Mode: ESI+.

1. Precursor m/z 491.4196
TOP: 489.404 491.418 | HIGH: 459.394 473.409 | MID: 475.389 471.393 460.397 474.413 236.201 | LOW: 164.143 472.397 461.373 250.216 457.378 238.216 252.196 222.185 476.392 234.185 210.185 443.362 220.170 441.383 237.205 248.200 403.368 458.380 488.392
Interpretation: C30H55N2O3+; most likely C30H54N2O3 as [M+H]+. No structure assigned. Retention time: 5.3 min.

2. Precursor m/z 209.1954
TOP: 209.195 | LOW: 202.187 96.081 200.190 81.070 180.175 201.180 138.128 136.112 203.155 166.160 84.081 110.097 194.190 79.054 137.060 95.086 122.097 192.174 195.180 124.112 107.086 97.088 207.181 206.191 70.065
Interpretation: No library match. No confident formula. Retention time: 5.4 min.

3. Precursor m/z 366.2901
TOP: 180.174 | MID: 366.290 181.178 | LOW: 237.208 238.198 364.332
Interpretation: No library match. Formula candidates: C24H36N3+ 0.12. Retention time: 5.4 min.

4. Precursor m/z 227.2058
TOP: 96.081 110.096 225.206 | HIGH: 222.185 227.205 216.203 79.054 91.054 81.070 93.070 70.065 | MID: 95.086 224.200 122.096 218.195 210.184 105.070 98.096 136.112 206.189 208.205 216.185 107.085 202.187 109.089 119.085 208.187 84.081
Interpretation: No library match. No confident formula. Retention time: 5.4 min.

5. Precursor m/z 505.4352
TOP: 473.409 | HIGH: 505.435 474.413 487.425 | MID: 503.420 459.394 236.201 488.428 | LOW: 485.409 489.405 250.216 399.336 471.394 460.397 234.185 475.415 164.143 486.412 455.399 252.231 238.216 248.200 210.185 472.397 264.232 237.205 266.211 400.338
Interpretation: Best ion formula, uncertain: C31H57N2O3+. Estimated probability 0.56. Retention time: 5.5 min.
Annotated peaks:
- 234.185 = C15H24NO+
- 236.201 = C15H26NO+
- 250.216 = C16H28NO+
- 459.394 = C29H51N2O2+ loss of C2H6O
- 471.394 = C30H51N2O2+ loss of CH6O
- 473.409 = C30H53N2O2+ loss of CH4O
- 487.425 = C31H55N2O2+ loss of H2O
- 489.405 = C30H53N2O3+ loss of CH4
- 505.435 = C31H57N2O3+ precursor

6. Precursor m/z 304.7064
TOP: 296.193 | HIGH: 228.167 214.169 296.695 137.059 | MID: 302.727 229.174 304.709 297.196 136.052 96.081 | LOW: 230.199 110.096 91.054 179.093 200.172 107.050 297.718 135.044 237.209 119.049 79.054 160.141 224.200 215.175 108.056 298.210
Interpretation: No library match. No confident formula. Fragments with one fitting formula: 96.081 C6H10N+, 91.054 C7H7+, 79.054 C6H7+. Retention time: 5.6 min.

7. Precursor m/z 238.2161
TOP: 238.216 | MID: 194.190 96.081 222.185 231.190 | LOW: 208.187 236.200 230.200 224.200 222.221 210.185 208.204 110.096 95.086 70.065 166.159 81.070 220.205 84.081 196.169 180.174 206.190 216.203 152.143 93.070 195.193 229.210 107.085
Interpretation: C15H28NO+; most likely C15H27NO as [M+H]+. No structure assigned. Estimated probability 0.75. Retention time: 5.7 min.
Annotated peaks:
- 70.065 = C4H8N+
- 81.070 = C6H9+
- 84.081 = C5H10N+
- 93.070 = C7H9+
- 95.086 = C7H11+
- 96.081 = C6H10N+
- 107.085 = C8H11+
- 110.096 = C7H12N+
- 152.143 = C10H18N+ loss of C5H10O
- 166.159 = C11H20N+ loss of C4H8O
- 180.174 = C12H22N+ loss of C3H6O
- 194.190 = C13H24N+ loss of C2H4O
- 196.169 = C12H22NO+ loss of C3H6
- 206.190 = C14H24N+ loss of CH4O
- 208.204 = C14H26N+ loss of CH2O
- 210.185 = C13H24NO+ loss of C2H4
- 220.205 = C15H26N+ loss of H2O
- 222.185 = C14H24NO+ loss of CH4
- 224.200 = C14H26NO+ loss of CH2
- 238.216 = C15H28NO+ precursor

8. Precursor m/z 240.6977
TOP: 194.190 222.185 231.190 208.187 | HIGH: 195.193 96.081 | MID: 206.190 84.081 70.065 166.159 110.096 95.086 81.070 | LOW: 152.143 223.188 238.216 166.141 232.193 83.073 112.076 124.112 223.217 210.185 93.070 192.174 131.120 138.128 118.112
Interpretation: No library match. No confident formula. Retention time: 5.9 min.

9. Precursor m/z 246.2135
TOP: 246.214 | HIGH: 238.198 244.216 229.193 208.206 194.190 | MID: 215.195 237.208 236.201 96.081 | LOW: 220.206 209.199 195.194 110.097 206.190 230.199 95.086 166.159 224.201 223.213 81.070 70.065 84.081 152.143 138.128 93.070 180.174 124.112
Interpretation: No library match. No confident formula. Retention time: 6.0 min.

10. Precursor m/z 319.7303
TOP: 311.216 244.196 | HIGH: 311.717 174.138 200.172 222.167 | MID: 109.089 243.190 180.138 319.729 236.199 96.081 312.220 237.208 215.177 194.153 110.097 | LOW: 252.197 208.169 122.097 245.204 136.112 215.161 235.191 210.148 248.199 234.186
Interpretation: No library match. No confident formula. Fragments with one fitting formula: 110.097 C7H12N+, 96.081 C6H10N+. Retention time: 6.0 min.

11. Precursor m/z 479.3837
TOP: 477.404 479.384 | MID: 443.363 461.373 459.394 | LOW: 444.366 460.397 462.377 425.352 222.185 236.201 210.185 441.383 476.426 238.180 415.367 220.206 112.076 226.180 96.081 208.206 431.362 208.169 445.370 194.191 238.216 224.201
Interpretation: C28H51N2O4+; most likely C28H50N2O4 as [M+H]+. No structure assigned. Retention time: 6.0 min.

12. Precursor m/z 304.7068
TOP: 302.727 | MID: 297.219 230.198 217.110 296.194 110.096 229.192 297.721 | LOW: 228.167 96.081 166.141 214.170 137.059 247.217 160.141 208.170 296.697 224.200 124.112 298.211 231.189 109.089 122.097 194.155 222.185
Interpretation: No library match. No confident formula. Fragments with one fitting formula: 96.081 C6H10N+. Retention time: 6.0 min.

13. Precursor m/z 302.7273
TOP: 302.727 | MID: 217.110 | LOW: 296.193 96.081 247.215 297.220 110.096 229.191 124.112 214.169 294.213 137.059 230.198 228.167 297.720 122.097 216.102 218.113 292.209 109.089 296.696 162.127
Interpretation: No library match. No confident formula. Fragments with one fitting formula: 96.081 C6H10N+. Retention time: 6.0 min.

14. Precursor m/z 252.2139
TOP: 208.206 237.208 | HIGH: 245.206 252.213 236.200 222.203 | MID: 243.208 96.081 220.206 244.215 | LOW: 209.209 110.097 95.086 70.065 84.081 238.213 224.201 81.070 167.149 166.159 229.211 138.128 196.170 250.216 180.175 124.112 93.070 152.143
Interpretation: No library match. No confident formula. Neutral losses: CH2O to 222.203. Retention time: 6.1 min.

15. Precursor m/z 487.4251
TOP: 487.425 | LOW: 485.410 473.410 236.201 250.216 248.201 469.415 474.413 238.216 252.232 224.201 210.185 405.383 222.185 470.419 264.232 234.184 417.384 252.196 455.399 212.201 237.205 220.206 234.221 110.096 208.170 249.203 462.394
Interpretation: C31H55N2O2+; most likely C31H54N2O2 as [M+H]+. No structure assigned. Estimated probability 0.90. Retention time: 6.1 min.
Annotated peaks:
- 110.096 = C7H12N+
- 208.170 = C13H22NO+
- 210.185 = C13H24NO+
- 212.201 = C13H26NO+
- 220.206 = C15H26N+
- 222.185 = C14H24NO+
- 224.201 = C14H26NO+
- 234.184 = C15H24NO+
- 234.221 = C16H28N+
- 236.201 = C15H26NO+
- 238.216 = C15H28NO+
- 248.201 = C16H26NO+
- 250.216 = C16H28NO+
- 252.196 = C15H26NO2+
- 252.232 = C16H30NO+
- 264.232 = C17H30NO+
- 405.383 = C26H49N2O+ loss of C5H6O
- 417.384 = C27H49N2O+ loss of C4H6O
- 455.399 = C30H51N2O+ loss of CH4O
- 469.415 = C31H53N2O+ loss of H2O
- 473.410 = C30H53N2O2+ loss of CH2
- 487.425 = C31H55N2O2+ precursor

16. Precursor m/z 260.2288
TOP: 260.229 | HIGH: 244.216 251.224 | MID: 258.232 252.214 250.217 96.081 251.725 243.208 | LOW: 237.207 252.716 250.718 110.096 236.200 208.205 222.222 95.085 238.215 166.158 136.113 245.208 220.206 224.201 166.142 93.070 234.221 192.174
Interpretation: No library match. No confident formula. Retention time: 6.2 min.

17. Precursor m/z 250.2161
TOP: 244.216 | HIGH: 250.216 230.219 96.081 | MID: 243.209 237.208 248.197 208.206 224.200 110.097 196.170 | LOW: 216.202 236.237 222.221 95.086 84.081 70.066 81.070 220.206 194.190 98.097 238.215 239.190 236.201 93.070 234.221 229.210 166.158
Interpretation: Best ion formula, uncertain: C16H28NO+. Much of the strong signal is not assigned to this ion. Retention time: 6.2 min.

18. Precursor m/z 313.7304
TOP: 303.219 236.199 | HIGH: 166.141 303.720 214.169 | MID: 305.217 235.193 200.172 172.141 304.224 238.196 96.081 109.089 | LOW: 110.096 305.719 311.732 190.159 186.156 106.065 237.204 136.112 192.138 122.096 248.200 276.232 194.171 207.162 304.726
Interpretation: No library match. No confident formula. Fragments with one fitting formula: 110.096 C7H12N+, 106.065 C7H8N+, 96.081 C6H10N+. Retention time: 6.4 min.

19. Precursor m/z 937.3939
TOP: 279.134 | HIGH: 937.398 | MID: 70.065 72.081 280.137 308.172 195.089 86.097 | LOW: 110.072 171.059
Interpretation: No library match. No confident formula. Fragments with one fitting formula: 86.097 C5H12N+, 72.081 C4H10N+, 70.065 C4H8N+. Often a marker: 70.065 (proline immonium); isomers are possible. Retention time: 6.6 min.

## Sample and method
Organism: Xestospongia (sponge)
Material: frozen sponge tissue
Method: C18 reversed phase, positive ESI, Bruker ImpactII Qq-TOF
Extract: dichloromethane-methanol (1:1)
Setting: Solomon Islands
Study: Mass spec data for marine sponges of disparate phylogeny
